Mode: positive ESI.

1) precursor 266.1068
182.050 100 C6H8N5S+ from *Nc1nc(SC)nc2nc[nH]c12
165.021 16
141.022 5
134.048 33 C7H6N2O+•
109.049 5
106.065 5 C7H8N+
84.958 5
Best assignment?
Likely CSc1nc(NCC=C(C)CO)c2[nH]cnc2n1 (C11H15N5OS, [M+H]+). Likely class: Imidazopyrimidines. Elutes at 3.9 min.
Ranked candidates for C11H15N5OS [M+H]+: CSc1nc(NCC=C(C)CO)c2[nH]cnc2n1 0.71; something else 0.29

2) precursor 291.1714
280.117 24
249.143 8
236.130 4
235.124 24
222.116 6
221.109 4
167.089 11
166.087 100 C9H12NO2+
136.076 6 C8H10NO+
108.079 5
107.076 6
106.065 14 C7H8N+
105.070 6 C8H9+
Which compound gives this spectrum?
Best ion formula, uncertain: C16H23N2O3+. Elutes at 5.5 min.

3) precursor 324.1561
253.119 17 C12H17N2O4+ (C3H5NO lost)
235.108 9 C12H15N2O3+ (C3H7NO2 lost)
207.114 13 C11H15N2O2+
177.055 12 C10H9O3+
175.120 14
172.074 17
166.088 78 C9H12NO2+
164.069 18
144.080 22
137.059 10
136.075 15
131.082 16 C5H11N2O2+
120.082 100 C8H10N+
84.081 15 C5H10N+
Which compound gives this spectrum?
Likely Ala-Ser-Phe, CC(N)C(=O)NC(CO)C(=O)NC(Cc1ccccc1)C(=O)O or a close isomer (C15H21N3O5, [M+H]+). Elutes at 3.1 min.
Ranked candidates for C15H21N3O5 [M+H]+: Ala-Ser-Phe, CC(N)C(=O)NC(CO)C(=O)NC(Cc1ccccc1)C(=O)O 0.73; something else 0.27

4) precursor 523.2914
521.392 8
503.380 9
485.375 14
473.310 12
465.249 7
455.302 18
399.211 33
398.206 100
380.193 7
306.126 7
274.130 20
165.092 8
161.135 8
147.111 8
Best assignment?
Low-mass fragments fit 165.092 C10H13O2+. No confident formula. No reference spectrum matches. Elutes at 5.2 min.

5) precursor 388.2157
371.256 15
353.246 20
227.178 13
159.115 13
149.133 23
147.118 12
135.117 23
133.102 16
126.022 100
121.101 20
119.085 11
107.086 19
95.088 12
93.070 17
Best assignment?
Low-mass fragments fit 149.133 C11H17+, 135.117 C10H15+, 133.102 C10H13+, 121.101 C9H13+, 119.085 C9H11+, 107.086 C8H11+, 93.070 C7H9+. No confident formula. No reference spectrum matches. Elutes at 5.0 min.

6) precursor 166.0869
148.039 4
121.086 8
120.082 100 C8H10N+ (CH2O2 lost)
119.073 4
104.059 8
103.055 71 C8H7+ (CH5NO2 lost)
102.048 7
92.050 8 C6H6N+ (C3H6O2 lost)
91.056 12
84.960 21
77.039 6 C6H5+ (C3H7NO2 lost)
Annotation?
[M+H]+ of C9H11NO2; best candidate, uncertain: Phenylalanine, NC(Cc1ccccc1)C(=O)O. Likely class: Carboxylic acids and derivatives. Elutes at 3.7 min.
Ranked candidates for C9H11NO2 [M+H]+: Phenylalanine, NC(Cc1ccccc1)C(=O)O 0.66; something else 0.34

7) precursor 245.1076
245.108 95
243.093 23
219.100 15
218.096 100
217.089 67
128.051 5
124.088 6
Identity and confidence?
C17H13N2+; most likely C17H12N2 as [M+H]+. No structure assigned. Elutes at 4.5 min.

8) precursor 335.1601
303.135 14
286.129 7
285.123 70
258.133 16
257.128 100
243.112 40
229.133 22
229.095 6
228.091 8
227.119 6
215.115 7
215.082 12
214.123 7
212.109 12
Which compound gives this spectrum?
C17H23N2O5+; most likely C17H22N2O5 as [M+H]+. No structure assigned. Elutes at 4.4 min.

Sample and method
Organism or sample type: Acinonyx jubatus
Mass spectrometer: maXis
Health: healthy
Material: feces
Method: C18 positive ESI maXis
Time: Pre-transition
Treatment: diet change to new meat diet
Study: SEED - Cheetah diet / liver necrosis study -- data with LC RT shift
